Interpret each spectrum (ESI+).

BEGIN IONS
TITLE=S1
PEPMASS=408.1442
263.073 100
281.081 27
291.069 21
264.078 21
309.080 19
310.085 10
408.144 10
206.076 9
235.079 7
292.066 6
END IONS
Best ion formula, uncertain: C23H22NO6+. (p = 0.51). Observed at 7.1 min.
Peak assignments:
- 408.144 C23H22NO6+ precursor
- 310.085 C21H12NO2+ (loss of C2H10O4)
- 281.081 C17H13O4+ (loss of C6H9NO2)

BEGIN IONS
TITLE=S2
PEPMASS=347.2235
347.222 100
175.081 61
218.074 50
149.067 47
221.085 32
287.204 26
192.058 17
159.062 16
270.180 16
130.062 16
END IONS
Mass differences fit C2H4O2 to 287.204. Formula: undetermined. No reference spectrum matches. Observed at 7.1 min.

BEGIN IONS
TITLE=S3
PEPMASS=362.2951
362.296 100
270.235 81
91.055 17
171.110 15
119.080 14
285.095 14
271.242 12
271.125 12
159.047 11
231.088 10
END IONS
By mass alone: 119.080 C4H11N2O2+, 91.055 C7H7+. Possible markers: 91.055 (benzyl or tropylium). Formula: undetermined. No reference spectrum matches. Observed at 7.1 min.

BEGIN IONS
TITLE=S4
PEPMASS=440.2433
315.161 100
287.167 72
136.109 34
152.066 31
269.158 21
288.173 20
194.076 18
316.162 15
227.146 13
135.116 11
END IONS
Formula: undetermined. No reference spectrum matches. Observed at 7.3 min.

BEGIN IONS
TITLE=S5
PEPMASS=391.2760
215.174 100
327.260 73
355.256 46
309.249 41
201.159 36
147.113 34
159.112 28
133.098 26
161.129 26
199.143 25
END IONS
Mass differences fit 2 H2O to 355.256, CH2O2 + H2O to 327.260. Formula: undetermined. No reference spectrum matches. Observed at 7.4 min.

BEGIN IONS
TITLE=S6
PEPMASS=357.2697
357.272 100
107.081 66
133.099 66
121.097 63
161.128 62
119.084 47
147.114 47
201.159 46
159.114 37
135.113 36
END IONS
Formula: undetermined. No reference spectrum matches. Observed at 7.5 min.

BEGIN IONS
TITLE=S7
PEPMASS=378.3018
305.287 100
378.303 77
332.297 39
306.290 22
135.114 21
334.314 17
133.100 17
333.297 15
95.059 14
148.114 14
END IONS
Best ion formula, uncertain: C23H40NO3+. Much of the strong signal is not assigned to this ion. Observed at 7.6 min.

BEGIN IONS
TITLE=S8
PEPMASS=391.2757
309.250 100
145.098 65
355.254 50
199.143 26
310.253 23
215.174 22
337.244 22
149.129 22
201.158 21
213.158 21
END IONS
Mass differences fit 2 H2O to 355.254, 3 H2O to 337.244. Formula: undetermined. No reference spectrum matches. Observed at 7.8 min.

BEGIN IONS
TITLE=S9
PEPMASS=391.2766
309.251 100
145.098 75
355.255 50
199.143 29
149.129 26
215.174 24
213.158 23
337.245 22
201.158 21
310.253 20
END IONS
Mass differences fit 2 H2O to 355.255, 3 H2O to 337.245. Tentative formulas, best first: C19H39N2O6+, score 0.12. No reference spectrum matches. Observed at 7.9 min.

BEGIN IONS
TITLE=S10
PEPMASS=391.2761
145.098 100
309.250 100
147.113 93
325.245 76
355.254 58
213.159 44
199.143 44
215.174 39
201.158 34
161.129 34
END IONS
Mass differences fit 2 H2O to 355.254. Formula: undetermined. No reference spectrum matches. Observed at 8.0 min.

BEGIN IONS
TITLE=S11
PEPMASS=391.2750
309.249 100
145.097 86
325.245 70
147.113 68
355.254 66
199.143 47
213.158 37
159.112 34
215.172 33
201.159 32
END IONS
Mass differences fit 2 H2O to 355.254. Formula: undetermined. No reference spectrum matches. Observed at 8.0 min.

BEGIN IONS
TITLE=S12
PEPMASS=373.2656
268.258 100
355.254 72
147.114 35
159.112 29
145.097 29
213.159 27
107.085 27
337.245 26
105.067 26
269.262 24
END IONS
Mass differences fit H2O to 355.254, 2 H2O to 337.245. Formula: undetermined. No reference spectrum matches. Observed at 8.1 min.

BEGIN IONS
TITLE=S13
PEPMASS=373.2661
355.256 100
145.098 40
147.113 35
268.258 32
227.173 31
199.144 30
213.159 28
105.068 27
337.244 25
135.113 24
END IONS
Mass differences fit H2O to 355.256, 2 H2O to 337.244. Formula: undetermined. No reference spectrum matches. Observed at 8.1 min.

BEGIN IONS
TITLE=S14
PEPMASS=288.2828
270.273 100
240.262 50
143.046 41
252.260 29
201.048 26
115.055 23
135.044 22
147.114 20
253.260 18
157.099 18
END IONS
Mass differences fit H2O to 270.273, 2 H2O to 252.260. Formula: undetermined. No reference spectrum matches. Observed at 8.1 min.

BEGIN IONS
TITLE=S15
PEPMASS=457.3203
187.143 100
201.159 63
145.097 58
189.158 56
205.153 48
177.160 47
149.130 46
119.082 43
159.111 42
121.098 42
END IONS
Formula: undetermined. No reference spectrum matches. Observed at 8.2 min.

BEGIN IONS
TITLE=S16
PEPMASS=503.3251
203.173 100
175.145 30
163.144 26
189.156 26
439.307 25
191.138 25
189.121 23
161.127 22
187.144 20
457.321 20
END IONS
Mass differences fit CH2O2 to 457.321, CH2O2 + H2O to 439.307. Formula: undetermined. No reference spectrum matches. Observed at 8.2 min.

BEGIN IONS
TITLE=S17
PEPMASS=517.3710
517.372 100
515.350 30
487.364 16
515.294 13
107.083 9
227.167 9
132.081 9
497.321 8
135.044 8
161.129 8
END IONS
By mass alone: 132.081 C9H10N+. Formula: undetermined. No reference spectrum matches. Observed at 8.2 min.

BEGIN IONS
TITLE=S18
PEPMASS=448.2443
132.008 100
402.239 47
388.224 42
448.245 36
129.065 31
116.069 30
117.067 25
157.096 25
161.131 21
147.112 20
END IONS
Mass differences fit CH2O2 to 402.239, C2H4O2 to 388.224. By mass alone: 147.112 C6H15N2O2+, 116.069 C5H10NO2+. Formula: undetermined. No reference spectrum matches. Observed at 8.3 min.

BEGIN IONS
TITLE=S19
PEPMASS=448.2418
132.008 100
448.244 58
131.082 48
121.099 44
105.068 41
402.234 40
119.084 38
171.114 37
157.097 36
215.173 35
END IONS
Mass differences fit CH2O2 to 402.234. Formula: undetermined. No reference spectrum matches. Observed at 8.3 min.

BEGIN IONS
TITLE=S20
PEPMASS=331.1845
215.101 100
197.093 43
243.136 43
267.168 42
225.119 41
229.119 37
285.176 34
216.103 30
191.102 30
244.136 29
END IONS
Mass differences fit CH2O2 + H2O to 267.168. Formula: undetermined. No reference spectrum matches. Observed at 8.6 min.

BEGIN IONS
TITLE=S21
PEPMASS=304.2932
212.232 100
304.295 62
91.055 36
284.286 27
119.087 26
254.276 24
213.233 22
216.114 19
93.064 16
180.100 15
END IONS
Mass differences fit HF to 284.286. By mass alone: 91.055 C7H7+. Possible markers: 91.055 (benzyl or tropylium). Formula: undetermined. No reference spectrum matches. Observed at 8.7 min.

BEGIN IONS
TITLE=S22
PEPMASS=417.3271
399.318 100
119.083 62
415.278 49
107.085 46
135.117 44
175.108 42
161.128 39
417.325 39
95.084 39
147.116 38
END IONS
Mass differences fit H2O to 399.318. By mass alone: 135.117 C10H15+. Formula: undetermined. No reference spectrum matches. Observed at 8.7 min.

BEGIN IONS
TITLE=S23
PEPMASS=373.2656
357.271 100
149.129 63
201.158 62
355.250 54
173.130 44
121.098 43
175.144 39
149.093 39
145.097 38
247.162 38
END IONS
Formula: undetermined. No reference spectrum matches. Observed at 8.8 min.

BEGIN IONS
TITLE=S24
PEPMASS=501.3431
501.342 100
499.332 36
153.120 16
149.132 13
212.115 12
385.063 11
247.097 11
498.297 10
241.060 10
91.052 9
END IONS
By mass alone: 149.132 C11H17+. Formula: undetermined. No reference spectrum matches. Observed at 8.9 min.

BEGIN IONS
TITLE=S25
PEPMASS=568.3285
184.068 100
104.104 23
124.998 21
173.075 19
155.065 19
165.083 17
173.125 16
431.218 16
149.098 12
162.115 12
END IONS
Formula: undetermined. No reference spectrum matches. Observed at 8.9 min.

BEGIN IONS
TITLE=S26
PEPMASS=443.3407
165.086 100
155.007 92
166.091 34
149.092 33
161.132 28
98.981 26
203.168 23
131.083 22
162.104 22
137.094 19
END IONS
By mass alone: 161.132 C12H17+. Formula: undetermined. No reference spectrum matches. Observed at 8.9 min.

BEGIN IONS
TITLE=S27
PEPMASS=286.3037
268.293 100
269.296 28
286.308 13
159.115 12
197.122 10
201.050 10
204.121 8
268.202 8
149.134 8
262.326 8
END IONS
Mass differences fit H2O to 268.293. Formula: undetermined. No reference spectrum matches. Observed at 9.0 min.

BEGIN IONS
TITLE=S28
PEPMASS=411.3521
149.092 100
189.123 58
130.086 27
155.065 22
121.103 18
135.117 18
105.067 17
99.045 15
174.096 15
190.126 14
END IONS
By mass alone: 135.117 C10H15+, 99.045 C5H7O2+. Formula: undetermined. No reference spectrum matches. Observed at 9.1 min.

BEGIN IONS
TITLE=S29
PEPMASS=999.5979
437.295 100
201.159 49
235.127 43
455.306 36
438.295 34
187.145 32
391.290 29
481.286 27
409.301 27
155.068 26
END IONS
Formula: undetermined. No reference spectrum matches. Observed at 9.1 min.

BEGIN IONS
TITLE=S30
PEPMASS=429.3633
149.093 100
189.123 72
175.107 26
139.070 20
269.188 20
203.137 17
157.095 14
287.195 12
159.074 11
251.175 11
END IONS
Formula: undetermined. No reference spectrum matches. Observed at 9.2 min.

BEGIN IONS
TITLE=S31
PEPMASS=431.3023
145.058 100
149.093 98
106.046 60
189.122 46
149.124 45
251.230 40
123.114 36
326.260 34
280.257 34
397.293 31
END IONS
Formula: undetermined. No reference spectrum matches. Observed at 9.3 min.

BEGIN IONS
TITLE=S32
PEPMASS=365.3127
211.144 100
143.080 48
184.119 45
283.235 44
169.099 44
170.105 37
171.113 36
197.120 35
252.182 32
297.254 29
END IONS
Best ion formula, uncertain: C22H41N2O2+. A better scan would help confirm this. Observed at 9.4 min.

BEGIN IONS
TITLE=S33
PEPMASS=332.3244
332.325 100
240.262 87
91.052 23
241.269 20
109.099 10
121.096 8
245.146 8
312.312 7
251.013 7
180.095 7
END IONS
By mass alone: 121.096 C4H13N2O2+. Formula: undetermined. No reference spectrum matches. Observed at 9.7 min.

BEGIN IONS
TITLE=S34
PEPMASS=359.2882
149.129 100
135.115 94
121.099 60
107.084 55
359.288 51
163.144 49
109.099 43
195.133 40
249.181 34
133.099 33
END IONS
Formula: undetermined. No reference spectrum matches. Observed at 9.8 min.

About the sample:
Organisms in the study include: Homo sapiens, Rattus norvegicus
MS platform: maXis
Preparation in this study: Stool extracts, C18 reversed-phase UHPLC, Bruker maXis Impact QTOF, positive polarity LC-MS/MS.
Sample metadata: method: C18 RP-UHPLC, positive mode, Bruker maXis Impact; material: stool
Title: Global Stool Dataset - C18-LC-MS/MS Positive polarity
Tags: Stool
